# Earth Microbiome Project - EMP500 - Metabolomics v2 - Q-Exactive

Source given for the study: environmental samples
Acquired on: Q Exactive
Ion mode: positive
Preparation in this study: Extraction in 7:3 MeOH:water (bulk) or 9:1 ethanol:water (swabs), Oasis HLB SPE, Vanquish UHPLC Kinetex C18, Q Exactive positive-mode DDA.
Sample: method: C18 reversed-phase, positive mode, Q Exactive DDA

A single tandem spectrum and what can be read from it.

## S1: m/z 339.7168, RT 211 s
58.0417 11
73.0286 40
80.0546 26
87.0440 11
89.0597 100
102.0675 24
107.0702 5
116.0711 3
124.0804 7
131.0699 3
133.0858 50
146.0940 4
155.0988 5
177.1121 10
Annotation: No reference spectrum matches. Formula: undetermined. Fragments with one fitting formula: 133.0858 C6H13O3+, 89.0597 C4H9O2+, 87.0440 C4H7O2+, 73.0286 C3H5O2+.
